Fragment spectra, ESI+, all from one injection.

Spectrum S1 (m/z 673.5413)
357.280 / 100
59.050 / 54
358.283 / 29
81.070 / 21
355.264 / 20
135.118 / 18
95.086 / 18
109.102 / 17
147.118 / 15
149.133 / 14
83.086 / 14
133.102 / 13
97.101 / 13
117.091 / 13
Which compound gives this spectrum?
Tentative composition C42H73O6+. Eluted at 369 s.
Peaks: 357.280 = C24H37O2+; 355.264 = C24H35O2+; 149.133 = C11H17+; 147.118 = C11H15+; 133.102 = C10H13+; 117.091 = C6H13O2+; 109.102 = C8H13+; 97.101 = C7H13+; 95.086 = C7H11+; 83.086 = C6H11+; 81.070 = C6H9+; 59.050 = C3H7O+

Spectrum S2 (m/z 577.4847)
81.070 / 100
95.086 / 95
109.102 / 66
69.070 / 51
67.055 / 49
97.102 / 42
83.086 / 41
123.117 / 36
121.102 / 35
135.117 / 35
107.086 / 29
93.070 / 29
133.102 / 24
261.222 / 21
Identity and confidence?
Ranked ion formulas (unconfirmed): C36H65O5+ 0.78. Under C36H65O5+: peaks explained: 261.222 C18H29O+, 133.102 C10H13+, 123.117 C9H15+, 109.102 C8H13+, 107.086 C8H11+, 97.102 C7H13+, 95.086 C7H11+, 93.070 C7H9+, 83.086 C6H11+, 81.070 C6H9+, 69.070 C5H9+, 67.055 C5H7+. Eluted at 370 s.

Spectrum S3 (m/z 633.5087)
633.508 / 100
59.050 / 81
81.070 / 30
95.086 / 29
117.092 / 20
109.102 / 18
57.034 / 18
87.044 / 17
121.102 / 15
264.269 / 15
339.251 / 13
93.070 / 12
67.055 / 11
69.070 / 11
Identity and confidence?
Likely formula C37H70O6 ([M+Na]+, ion C37H70NaO6+). This ion alone may not settle the call. Eluted at 371 s.
Peaks: 633.508 = C37H70NaO6+ precursor; 339.251 = C18H36NaO4+; 117.092 = C6H13O2+; 109.102 = C8H13+; 95.086 = C7H11+; 93.070 = C7H9+; 87.044 = C4H7O2+; 81.070 = C6H9+; 69.070 = C5H9+; 67.055 = C5H7+; 59.050 = C3H7O+; 57.034 = C3H5O+

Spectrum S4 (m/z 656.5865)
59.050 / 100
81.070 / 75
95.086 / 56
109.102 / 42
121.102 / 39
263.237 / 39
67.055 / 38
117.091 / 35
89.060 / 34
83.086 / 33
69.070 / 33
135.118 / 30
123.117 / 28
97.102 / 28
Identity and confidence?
Fragments with one fitting formula: 123.117 C9H15+, 117.091 C6H13O2+, 109.102 C8H13+, 97.102 C7H13+, 95.086 C7H11+, 89.060 C4H9O2+, 83.086 C6H11+, 81.070 C6H9+, 69.070 C5H9+, 67.055 C5H7+, 59.050 C3H7O+. Commonly read as 89.060 (polyethylene glycol unit), though other structures fit. Eluted at 371 s.

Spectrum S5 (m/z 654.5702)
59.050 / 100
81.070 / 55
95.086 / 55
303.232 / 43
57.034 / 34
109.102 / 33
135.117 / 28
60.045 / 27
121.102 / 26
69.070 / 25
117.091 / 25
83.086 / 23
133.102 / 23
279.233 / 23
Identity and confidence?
Fragments with one fitting formula: 133.102 C10H13+, 117.091 C6H13O2+, 109.102 C8H13+, 95.086 C7H11+, 83.086 C6H11+, 81.070 C6H9+, 69.070 C5H9+, 60.045 C2H6NO+, 59.050 C3H7O+, 57.034 C3H5O+. Ranked ion formulas (unconfirmed): C39H76NO6+ 0.44. Eluted at 374 s.

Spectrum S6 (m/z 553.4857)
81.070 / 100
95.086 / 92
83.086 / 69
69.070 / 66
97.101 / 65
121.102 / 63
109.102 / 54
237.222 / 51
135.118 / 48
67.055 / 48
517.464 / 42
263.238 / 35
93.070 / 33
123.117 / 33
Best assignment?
Losses from the precursor: 2 H2O to 517.464. Ranked ion formulas (unconfirmed): C34H65O5+ 0.50. Under C34H65O5+: assigned ions: 517.464 C34H61O3+, 263.238 C18H31O+, 237.222 C16H29O+, 123.117 C9H15+, 109.102 C8H13+, 97.101 C7H13+, 95.086 C7H11+, 93.070 C7H9+, 83.086 C6H11+, 81.070 C6H9+, 69.070 C5H9+, 67.055 C5H7+. Eluted at 375 s.

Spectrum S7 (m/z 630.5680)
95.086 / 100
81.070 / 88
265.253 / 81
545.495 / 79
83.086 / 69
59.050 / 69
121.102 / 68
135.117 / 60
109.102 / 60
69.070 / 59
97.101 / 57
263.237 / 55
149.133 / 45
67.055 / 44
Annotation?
Ranked ion formulas (unconfirmed): C37H76NO6+ 0.90. Top candidate: [M+NH4]+ of C37H72O6. Under C37H76NO6+: fragment formulas: 545.495 C36H65O3+, 265.253 C18H33O+, 263.237 C18H31O+, 149.133 C11H17+, 109.102 C8H13+, 97.101 C7H13+, 95.086 C7H11+, 83.086 C6H11+, 81.070 C6H9+, 69.070 C5H9+, 67.055 C5H7+, 59.050 C3H7O+. Eluted at 382 s.

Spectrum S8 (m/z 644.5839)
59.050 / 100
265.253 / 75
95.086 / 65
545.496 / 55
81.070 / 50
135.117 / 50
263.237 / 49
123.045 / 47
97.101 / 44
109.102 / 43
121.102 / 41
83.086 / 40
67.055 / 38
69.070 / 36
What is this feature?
Ranked ion formulas (unconfirmed): C38H78NO6+ 0.90. Top candidate: [M+NH4]+ of C38H74O6. Under C38H78NO6+: main product ions: 545.496 C36H65O3+, 265.253 C18H33O+, 263.237 C18H31O+, 123.045 C7H7O2+, 109.102 C8H13+, 97.101 C7H13+, 95.086 C7H11+, 83.086 C6H11+, 81.070 C6H9+, 69.070 C5H9+, 67.055 C5H7+, 59.050 C3H7O+. Eluted at 382 s.

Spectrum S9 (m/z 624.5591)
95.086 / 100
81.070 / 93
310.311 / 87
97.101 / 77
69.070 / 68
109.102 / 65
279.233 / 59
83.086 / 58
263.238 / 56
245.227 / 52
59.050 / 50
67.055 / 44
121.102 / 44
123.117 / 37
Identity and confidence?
Tentative composition C38H74NO5+. Eluted at 383 s.
Peaks: 310.311 = C20H40NO+; 279.233 = C18H31O2+; 263.238 = C18H31O+; 245.227 = C18H29+; 123.117 = C9H15+; 109.102 = C8H13+; 97.101 = C7H13+; 95.086 = C7H11+; 83.086 = C6H11+; 81.070 = C6H9+; 69.070 = C5H9+; 67.055 = C5H7+; 59.050 = C3H7O+

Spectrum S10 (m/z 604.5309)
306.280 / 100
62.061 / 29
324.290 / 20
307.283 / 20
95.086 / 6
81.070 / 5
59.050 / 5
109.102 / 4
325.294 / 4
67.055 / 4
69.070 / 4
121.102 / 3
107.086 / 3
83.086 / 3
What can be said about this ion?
A weak lead: Cer 38:4;O3, C38H69NO4, [M+H]+. A better scan would help confirm this. Eluted at 384 s.
Peaks: 324.290 = C20H38NO2+; 306.280 = C20H36NO+; 109.102 = C8H13+; 95.086 = C7H11+; 81.070 = C6H9+; 62.061 = C2H8NO+; 59.050 = C3H7O+

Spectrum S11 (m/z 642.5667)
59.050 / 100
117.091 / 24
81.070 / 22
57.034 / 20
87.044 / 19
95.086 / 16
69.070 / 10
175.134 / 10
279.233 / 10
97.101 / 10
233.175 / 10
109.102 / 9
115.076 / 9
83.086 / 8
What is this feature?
Tentative composition C38H76NO6+. This ion alone may not settle the call. Eluted at 388 s.
Peaks: 279.233 = C18H31O2+; 233.175 = C12H25O4+; 175.134 = C9H19O3+; 117.091 = C6H13O2+; 115.076 = C6H11O2+; 109.102 = C8H13+; 97.101 = C7H13+; 95.086 = C7H11+; 87.044 = C4H7O2+; 83.086 = C6H11+; 81.070 = C6H9+; 69.070 = C5H9+; 59.050 = C3H7O+; 57.034 = C3H5O+

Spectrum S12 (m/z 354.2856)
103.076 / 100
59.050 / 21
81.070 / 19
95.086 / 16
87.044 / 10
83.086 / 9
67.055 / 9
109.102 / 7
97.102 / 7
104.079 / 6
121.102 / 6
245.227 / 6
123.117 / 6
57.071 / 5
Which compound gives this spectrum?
[M+NH4]+ of C17H36O6; best candidate, uncertain: CCCCOCCOCCOCOCCOCCOCCCC. Eluted at 390 s.
Peaks: 123.117 = C9H15+; 109.102 = C8H13+; 103.076 = C5H11O2+; 97.102 = C7H13+; 95.086 = C7H11+; 87.044 = C4H7O2+; 83.086 = C6H11+; 81.070 = C6H9+; 67.055 = C5H7+; 59.050 = C3H7O+; 57.071 = C4H9+
Candidates for C17H36O6 [M+NH4]+, with the chance of each: CCCCOCCOCCOCOCCOCCOCCCC, p=0.53; CC(C)COCCOCCOCOCCOCCOCC(C)C, p=0.06; none of these, p=0.41

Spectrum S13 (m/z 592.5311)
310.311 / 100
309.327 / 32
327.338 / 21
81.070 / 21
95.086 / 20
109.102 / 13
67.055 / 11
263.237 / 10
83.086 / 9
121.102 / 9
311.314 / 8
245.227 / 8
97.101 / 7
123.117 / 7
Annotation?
Ion formula C37H70NO4+; adduct and structure open. A better scan would help confirm this. Eluted at 391 s.
Peaks: 310.311 = C20H40NO+; 263.237 = C18H31O+; 245.227 = C18H29+; 123.117 = C9H15+; 109.102 = C8H13+; 97.101 = C7H13+; 95.086 = C7H11+; 83.086 = C6H11+; 81.070 = C6H9+; 67.055 = C5H7+

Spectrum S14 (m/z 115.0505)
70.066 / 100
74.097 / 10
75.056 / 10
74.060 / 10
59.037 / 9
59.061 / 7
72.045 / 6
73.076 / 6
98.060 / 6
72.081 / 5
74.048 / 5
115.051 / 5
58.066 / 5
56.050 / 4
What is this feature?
Tentative composition C4H7N2O2+. The call may need more than this one scan. Much of the strong signal is not assigned to this ion. Eluted at 393 s.

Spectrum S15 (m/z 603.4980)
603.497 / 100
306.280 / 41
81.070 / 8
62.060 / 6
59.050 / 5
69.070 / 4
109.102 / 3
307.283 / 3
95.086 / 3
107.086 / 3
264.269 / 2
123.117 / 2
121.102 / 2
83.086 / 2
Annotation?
Tentative composition C36H68NaO5+. This ion alone may not settle the call. Eluted at 396 s.

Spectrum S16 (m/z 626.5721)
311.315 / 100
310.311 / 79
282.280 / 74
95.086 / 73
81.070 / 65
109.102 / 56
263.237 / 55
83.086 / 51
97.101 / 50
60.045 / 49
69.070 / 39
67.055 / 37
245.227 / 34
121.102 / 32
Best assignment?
Tentative composition C38H76NO5+. Eluted at 401 s.
Peaks: 310.311 = C20H40NO+; 282.280 = C18H36NO+; 263.237 = C18H31O+; 245.227 = C18H29+; 109.102 = C8H13+; 97.101 = C7H13+; 95.086 = C7H11+; 83.086 = C6H11+; 81.070 = C6H9+; 69.070 = C5H9+; 67.055 = C5H7+

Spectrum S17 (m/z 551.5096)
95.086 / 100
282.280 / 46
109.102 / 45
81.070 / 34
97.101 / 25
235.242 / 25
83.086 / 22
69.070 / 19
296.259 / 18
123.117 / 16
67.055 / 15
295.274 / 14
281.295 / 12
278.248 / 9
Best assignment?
Fragments with one fitting formula: 123.117 C9H15+, 109.102 C8H13+, 97.101 C7H13+, 95.086 C7H11+, 83.086 C6H11+, 81.070 C6H9+, 69.070 C5H9+, 67.055 C5H7+. Eluted at 407 s.

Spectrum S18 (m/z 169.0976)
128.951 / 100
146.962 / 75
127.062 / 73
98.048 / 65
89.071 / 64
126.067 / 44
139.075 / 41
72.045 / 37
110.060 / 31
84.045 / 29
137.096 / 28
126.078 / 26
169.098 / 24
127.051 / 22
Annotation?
Tentative composition C8H13N2O2+. Eluted at 408 s.

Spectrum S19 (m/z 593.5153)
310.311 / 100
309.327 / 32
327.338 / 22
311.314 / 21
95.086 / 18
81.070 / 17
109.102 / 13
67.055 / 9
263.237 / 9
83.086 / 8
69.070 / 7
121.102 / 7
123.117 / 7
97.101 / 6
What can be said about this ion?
Tentative composition C37H69O5+. Much of the strong signal is not assigned to this ion. Eluted at 412 s.

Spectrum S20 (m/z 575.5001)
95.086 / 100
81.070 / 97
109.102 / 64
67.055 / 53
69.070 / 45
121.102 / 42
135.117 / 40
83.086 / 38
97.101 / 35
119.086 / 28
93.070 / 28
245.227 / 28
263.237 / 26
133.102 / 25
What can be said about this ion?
Fragments with one fitting formula: 133.102 C10H13+, 119.086 C9H11+, 109.102 C8H13+, 97.101 C7H13+, 95.086 C7H11+, 93.070 C7H9+, 83.086 C6H11+, 81.070 C6H9+, 69.070 C5H9+, 67.055 C5H7+. Eluted at 415 s.

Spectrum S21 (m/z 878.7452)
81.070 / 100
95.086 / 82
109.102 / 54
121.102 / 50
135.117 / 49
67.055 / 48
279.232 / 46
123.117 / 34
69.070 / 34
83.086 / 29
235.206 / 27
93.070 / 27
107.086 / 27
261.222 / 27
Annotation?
Fragments with one fitting formula: 123.117 C9H15+, 109.102 C8H13+, 107.086 C8H11+, 95.086 C7H11+, 93.070 C7H9+, 83.086 C6H11+, 81.070 C6H9+, 69.070 C5H9+, 67.055 C5H7+. Eluted at 419 s.

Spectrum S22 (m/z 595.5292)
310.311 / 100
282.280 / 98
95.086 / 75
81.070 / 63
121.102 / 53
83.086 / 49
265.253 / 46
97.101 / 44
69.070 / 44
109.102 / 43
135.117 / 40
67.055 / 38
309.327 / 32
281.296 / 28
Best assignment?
Tentative composition C37H71O5+. Eluted at 437 s.
Peaks: 265.253 = C18H33O+; 109.102 = C8H13+; 97.101 = C7H13+; 95.086 = C7H11+; 83.086 = C6H11+; 81.070 = C6H9+; 69.070 = C5H9+; 67.055 = C5H7+

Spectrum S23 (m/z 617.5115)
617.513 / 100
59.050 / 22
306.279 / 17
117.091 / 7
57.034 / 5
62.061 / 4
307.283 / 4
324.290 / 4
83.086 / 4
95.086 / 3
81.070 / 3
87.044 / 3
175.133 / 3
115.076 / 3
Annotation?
Tentative composition C37H70NaO5+. Eluted at 437 s.
Peaks: 617.513 = C37H70NaO5+ precursor; 175.133 = C9H19O3+; 117.091 = C6H13O2+; 115.076 = C6H11O2+; 95.086 = C7H11+; 87.044 = C4H7O2+; 83.086 = C6H11+; 81.070 = C6H9+; 59.050 = C3H7O+; 57.034 = C3H5O+

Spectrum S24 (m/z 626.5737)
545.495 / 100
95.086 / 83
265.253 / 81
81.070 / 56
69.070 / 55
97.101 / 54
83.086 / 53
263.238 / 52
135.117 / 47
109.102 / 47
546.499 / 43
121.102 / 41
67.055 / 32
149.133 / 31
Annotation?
Tentative composition C38H76NO5+. Eluted at 439 s.
Peaks: 545.495 = C36H65O3+ loss of C2H11NO2; 265.253 = C18H33O+; 263.238 = C18H31O+; 149.133 = C11H17+; 109.102 = C8H13+; 97.101 = C7H13+; 95.086 = C7H11+; 83.086 = C6H11+; 81.070 = C6H9+; 69.070 = C5H9+; 67.055 = C5H7+

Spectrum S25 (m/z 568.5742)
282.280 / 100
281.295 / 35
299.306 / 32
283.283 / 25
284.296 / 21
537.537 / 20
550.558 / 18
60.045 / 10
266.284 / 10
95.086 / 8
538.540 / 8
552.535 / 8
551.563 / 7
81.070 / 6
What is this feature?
Fragments with one fitting formula: 95.086 C7H11+, 81.070 C6H9+, 60.045 C2H6NO+. Eluted at 455 s.

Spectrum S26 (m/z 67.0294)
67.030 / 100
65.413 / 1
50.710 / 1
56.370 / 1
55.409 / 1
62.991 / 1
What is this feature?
Tentative composition C3H3N2+. Possibly formed in the source. Eluted at 458 s.

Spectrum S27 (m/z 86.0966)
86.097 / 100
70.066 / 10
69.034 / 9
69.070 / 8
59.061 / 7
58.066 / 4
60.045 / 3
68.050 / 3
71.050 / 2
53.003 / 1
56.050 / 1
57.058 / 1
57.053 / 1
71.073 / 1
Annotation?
Likely formula C5H11N ([M+H]+, ion C5H12N+). Eluted at 472 s.

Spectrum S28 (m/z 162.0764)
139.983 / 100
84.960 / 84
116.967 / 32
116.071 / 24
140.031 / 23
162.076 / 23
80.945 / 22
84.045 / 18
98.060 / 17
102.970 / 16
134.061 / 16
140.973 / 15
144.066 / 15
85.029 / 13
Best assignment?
Ion formula C6H12NO4+; adduct and structure open. Eluted at 478 s.

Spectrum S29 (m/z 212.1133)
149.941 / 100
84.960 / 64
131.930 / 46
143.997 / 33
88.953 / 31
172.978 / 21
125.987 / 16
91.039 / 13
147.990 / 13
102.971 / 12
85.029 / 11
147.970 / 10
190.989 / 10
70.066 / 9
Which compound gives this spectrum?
Fragments with one fitting formula: 91.039 C3H7O3+. Eluted at 500 s.

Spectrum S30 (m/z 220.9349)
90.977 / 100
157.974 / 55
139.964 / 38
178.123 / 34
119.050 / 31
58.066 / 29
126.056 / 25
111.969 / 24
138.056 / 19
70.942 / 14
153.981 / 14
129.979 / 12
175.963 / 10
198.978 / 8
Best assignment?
Likely inorganic or metal-containing ion. Eluted at 507 s.

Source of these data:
Organism: Mus musculus
Acquired on: Q-Exactive
Study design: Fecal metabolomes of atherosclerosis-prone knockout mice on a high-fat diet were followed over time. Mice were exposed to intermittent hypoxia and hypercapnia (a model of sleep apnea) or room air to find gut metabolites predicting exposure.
Material: feces
Study: assorted dataset
Tags: hypoxia atherosclerosis sleep apnea
